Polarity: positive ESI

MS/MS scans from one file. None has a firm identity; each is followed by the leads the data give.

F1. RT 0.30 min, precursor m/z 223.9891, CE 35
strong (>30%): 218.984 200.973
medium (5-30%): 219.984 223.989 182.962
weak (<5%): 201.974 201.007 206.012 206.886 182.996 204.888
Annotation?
Reads as inorganic or metal-containing ion.

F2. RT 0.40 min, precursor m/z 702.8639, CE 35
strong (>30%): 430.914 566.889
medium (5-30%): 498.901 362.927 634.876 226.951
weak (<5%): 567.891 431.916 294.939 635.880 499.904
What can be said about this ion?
Probably not a sample metabolite as such: salt cluster ion, C10H10O20Na11+.

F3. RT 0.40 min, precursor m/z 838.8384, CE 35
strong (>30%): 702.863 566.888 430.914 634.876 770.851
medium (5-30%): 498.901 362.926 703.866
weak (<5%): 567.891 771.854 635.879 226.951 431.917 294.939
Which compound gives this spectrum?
Probably not a sample metabolite as such: salt cluster ion, C12H8O20F6Na11+.

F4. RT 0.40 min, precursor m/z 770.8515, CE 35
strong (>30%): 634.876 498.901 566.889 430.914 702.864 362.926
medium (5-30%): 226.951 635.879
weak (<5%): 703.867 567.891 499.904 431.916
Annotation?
Probably not a sample metabolite as such: salt cluster ion, C11H7O18F6Na10+.

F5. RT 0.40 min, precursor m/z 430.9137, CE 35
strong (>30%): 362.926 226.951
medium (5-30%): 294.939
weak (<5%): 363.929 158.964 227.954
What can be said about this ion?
Reads as inorganic or metal-containing ion.

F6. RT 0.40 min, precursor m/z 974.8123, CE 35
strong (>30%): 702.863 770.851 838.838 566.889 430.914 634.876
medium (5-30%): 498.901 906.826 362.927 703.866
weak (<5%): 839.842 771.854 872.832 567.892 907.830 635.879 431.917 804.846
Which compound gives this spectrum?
Probably not a sample metabolite as such: salt cluster ion, C14H14O28Na15+.

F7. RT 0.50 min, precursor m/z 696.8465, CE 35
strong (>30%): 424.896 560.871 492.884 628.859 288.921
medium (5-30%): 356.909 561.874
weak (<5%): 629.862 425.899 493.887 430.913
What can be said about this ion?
Reads as inorganic or metal-containing ion.

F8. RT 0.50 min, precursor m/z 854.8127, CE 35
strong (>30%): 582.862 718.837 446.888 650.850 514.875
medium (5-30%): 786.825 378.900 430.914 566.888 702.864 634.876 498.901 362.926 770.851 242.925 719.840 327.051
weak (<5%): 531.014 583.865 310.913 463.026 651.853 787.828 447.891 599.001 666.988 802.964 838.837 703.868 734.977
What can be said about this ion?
Probably not a sample metabolite as such: salt cluster ion, C12H12O24Na12K+.

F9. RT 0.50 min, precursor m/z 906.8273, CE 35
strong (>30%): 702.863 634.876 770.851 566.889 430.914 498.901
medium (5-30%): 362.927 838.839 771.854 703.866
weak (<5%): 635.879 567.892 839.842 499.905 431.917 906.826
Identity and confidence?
Probably not a sample metabolite as such: salt cluster ion, C13H13O26Na14+.

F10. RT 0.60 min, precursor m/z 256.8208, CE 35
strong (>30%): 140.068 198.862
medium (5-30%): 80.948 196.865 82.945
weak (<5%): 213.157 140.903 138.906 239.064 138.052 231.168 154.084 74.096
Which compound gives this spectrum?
Reads as inorganic or metal-containing ion.

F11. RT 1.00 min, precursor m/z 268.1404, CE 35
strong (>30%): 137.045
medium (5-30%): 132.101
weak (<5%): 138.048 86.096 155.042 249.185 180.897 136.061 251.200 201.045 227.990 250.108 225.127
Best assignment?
C11H18N5O3+; most likely C11H17N5O3 as [M+H]+. No structure assigned. Class: Carboxylic acids and derivatives.
Peak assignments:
m/z 137.045 C5H5N4O+
m/z 132.101 C6H14NO2+

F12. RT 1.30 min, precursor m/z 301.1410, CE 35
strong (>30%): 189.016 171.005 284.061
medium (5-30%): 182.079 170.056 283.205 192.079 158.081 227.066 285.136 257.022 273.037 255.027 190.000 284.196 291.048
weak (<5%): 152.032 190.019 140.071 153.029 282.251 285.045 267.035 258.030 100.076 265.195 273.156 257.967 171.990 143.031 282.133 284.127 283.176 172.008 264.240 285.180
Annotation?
[M+Na]+ of C16H22O4; a weak lead is Dibutyl phthalate, CCCCOC(=O)c1ccccc1C(=O)OCCCC or something close to it. Class: Benzene and substituted derivatives.
Peak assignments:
m/z 189.016 C8H6NaO4+
Possible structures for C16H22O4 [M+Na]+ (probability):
Dibutyl phthalate, CCCCOC(=O)c1ccccc1C(=O)OCCCC, p=0.56
MEHP, CCCCC(CC)COC(=O)c1ccccc1C(=O)O, p=0.10
Octyl hydrogen phthalate, CCCCCCCCOC(=O)c1ccccc1C(=O)O, p=0.08
something else, p=0.26

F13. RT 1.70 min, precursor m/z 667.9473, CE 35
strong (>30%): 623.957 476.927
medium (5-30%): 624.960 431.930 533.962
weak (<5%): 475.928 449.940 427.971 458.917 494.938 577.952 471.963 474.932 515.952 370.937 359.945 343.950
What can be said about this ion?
Reads as inorganic or metal-containing ion.

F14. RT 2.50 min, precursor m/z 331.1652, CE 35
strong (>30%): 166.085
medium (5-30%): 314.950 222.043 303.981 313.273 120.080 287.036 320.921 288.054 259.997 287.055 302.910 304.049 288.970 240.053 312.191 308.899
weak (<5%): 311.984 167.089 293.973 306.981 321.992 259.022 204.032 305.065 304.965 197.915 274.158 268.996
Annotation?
Ion formula C18H23N2O4+; adduct and structure open.

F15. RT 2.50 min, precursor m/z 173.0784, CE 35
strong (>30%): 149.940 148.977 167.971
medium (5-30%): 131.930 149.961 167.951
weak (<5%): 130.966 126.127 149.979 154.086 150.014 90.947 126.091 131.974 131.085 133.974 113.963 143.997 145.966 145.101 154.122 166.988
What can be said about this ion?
Reads as inorganic or metal-containing ion.

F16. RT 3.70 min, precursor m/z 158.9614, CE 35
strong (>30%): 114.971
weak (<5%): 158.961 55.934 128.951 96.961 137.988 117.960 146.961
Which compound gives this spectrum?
Reads as inorganic or metal-containing ion.
